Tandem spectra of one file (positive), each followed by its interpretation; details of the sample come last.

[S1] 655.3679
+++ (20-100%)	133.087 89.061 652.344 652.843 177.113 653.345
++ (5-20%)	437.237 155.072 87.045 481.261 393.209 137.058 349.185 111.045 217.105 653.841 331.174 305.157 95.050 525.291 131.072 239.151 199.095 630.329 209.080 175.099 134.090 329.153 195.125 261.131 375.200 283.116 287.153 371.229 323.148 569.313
Fragments with one fitting formula: 89.061 C4H9O2+, 87.045 C4H7O2+. Possible markers: 89.061 (polyethylene glycol unit). Retention time: 4.4 min.

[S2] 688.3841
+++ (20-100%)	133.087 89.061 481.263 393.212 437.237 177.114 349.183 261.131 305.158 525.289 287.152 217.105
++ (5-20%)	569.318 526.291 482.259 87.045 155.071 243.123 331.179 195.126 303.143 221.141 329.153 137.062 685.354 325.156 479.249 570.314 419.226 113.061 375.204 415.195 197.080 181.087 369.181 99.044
Fragments with one fitting formula: 89.061 C4H9O2+, 87.045 C4H7O2+. Possible markers: 89.061 (polyethylene glycol unit). Retention time: 4.5 min.

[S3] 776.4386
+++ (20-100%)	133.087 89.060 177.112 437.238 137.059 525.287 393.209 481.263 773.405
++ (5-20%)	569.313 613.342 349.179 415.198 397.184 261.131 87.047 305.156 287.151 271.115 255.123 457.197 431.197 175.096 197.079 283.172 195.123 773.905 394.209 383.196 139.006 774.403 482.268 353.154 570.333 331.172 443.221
Fragments with one fitting formula: 89.060 C4H9O2+. Possible markers: 89.060 (polyethylene glycol unit). Retention time: 4.6 min.

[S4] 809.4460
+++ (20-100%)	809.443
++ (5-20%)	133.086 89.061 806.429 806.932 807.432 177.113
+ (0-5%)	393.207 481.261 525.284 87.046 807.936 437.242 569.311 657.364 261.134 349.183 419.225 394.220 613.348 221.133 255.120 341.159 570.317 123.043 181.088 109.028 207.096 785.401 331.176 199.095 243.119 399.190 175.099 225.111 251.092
Fragments with one fitting formula: 89.061 C4H9O2+, 87.046 C4H7O2+. Possible markers: 89.061 (polyethylene glycol unit). Retention time: 4.6 min.

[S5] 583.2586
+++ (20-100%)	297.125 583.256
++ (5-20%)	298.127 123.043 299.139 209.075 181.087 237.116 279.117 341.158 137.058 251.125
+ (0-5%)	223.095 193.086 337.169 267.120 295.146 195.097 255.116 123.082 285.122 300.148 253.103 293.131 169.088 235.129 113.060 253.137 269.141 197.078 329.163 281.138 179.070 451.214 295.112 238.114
Ion formula probably C33H35N4O6+. Confidence 0.52. Retention time: 5.8 min.
Peak assignments: m/z 181.087 C10H13O3+; m/z 223.095 C7H15N2O6+; m/z 251.125 C9H19N2O6+; m/z 295.146 C18H19N2O2+; m/z 297.125 C17H17N2O3+; m/z 341.158 C24H21O2+; m/z 583.256 C33H35N4O6+ (precursor)

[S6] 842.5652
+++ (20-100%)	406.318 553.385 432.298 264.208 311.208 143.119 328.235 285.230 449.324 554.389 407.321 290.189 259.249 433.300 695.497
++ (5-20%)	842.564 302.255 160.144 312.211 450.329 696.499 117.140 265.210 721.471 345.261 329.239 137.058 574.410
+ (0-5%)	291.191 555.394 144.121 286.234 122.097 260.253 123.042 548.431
Fragments with one fitting formula: 160.144 C7H18N3O+, 117.140 C6H17N2+. Retention time: 7.0 min.

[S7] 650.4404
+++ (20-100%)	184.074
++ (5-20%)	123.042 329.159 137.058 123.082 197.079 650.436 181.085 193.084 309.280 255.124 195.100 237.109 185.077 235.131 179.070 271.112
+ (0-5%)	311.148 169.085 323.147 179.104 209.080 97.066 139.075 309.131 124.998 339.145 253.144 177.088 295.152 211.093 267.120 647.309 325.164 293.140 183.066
Likely the lipid PC 25:1;O (C33H64NO9P, [M+H]+). A better scan would help confirm this. Confidence 0.71. Retention time: 8.1 min.
Peak assignments: m/z 97.066 C6H9O+; m/z 139.075 C8H11O2+; m/z 184.074 C5H15NO4P+; m/z 309.280 C20H37O2+

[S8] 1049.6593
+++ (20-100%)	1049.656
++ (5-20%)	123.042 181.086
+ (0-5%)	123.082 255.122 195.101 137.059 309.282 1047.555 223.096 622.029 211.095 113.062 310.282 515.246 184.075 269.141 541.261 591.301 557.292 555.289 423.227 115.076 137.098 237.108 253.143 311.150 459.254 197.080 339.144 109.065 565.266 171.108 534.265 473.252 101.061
Fragments with one fitting formula: 113.062 C6H9O2+. Retention time: 8.7 min.

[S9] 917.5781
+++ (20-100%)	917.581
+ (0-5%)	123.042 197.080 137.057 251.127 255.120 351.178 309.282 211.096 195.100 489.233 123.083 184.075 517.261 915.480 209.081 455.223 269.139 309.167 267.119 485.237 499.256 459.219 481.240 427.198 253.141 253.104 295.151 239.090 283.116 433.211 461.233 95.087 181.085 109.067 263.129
Fragments with one fitting formula: 109.067 C7H9O+, 95.087 C7H11+. Retention time: 8.7 min.

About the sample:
Organism listed for the study: Homo sapiens
Mass spectrometer: maXis
Preparation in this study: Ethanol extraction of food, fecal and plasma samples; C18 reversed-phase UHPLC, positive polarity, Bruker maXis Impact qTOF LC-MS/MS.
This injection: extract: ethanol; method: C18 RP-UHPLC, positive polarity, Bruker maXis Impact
Project: CIAO C18-LC-MS/MS Positive Polarity
